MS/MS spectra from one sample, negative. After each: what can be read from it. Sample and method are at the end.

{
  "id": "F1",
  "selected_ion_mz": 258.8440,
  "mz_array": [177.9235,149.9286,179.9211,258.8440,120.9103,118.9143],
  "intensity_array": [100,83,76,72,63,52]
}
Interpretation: Reads as inorganic or metal-containing ion. It comes off at 0.8 min.

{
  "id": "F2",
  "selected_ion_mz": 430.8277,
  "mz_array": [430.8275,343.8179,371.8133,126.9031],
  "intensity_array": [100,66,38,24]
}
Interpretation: Reads as inorganic or metal-containing ion. It comes off at 5.0 min.

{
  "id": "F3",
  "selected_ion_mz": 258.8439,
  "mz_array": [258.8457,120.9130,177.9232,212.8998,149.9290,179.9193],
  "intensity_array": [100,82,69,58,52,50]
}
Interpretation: Reads as inorganic or metal-containing ion. It comes off at 0.9 min.

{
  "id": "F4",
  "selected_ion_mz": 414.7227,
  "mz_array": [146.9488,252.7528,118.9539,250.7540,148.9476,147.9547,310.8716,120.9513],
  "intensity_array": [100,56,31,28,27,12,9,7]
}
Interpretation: Reads as inorganic or metal-containing ion. It comes off at 5.0 min.

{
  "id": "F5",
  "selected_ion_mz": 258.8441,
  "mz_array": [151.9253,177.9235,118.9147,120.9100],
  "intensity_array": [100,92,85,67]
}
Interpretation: Reads as inorganic or metal-containing ion. A better scan would help confirm this. It comes off at 0.9 min.

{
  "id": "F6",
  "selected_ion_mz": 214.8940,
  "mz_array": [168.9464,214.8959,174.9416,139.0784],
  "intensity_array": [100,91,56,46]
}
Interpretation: Reads as inorganic or metal-containing ion. A better scan would help confirm this. It comes off at 0.8 min.

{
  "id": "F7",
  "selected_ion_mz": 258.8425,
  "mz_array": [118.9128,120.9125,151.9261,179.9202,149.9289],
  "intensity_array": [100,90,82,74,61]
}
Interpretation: Reads as inorganic or metal-containing ion. It comes off at 0.9 min.

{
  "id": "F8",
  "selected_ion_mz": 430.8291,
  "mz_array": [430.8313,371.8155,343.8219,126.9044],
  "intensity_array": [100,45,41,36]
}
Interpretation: Reads as inorganic or metal-containing ion. It comes off at 4.9 min.

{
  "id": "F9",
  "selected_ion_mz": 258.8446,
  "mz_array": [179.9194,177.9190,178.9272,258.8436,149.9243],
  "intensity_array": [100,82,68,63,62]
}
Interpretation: Reads as inorganic or metal-containing ion. A better scan would help confirm this. It comes off at 0.8 min.

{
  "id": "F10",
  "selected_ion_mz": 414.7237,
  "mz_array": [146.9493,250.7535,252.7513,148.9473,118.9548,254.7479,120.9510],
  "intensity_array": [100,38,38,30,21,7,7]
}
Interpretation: Reads as inorganic or metal-containing ion. It comes off at 5.0 min.

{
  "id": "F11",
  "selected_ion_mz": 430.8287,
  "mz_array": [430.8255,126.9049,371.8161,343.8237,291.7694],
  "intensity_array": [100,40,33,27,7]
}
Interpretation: Reads as inorganic or metal-containing ion. It comes off at 5.0 min.

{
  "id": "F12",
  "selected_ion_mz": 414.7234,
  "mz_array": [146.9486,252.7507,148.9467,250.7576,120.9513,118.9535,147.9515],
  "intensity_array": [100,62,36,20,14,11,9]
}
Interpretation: Reads as inorganic or metal-containing ion. It comes off at 4.9 min.

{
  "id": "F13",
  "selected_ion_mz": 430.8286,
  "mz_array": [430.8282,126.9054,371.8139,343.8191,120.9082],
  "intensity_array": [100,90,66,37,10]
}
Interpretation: Reads as inorganic or metal-containing ion. It comes off at 4.9 min.

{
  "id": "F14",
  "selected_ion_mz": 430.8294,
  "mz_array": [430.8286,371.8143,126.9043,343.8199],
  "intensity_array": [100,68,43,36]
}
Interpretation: Reads as inorganic or metal-containing ion. It comes off at 4.9 min.

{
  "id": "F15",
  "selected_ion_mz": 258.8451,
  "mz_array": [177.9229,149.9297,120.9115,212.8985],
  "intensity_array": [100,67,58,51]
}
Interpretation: Reads as inorganic or metal-containing ion. It comes off at 0.8 min.

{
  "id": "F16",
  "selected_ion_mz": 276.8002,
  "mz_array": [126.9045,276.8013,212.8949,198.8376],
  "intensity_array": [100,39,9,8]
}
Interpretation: Reads as inorganic or metal-containing ion. A better scan would help confirm this. It comes off at 0.8 min.

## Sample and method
Organism: Asparagopsis taxiformis
Mass spectrometer: Bruker timsTOF
Extract: crude extract
Time: Summer
Material: gametophyte thalli
Sampling year: 2022
Sample metadata: fractiontype: Crude
Data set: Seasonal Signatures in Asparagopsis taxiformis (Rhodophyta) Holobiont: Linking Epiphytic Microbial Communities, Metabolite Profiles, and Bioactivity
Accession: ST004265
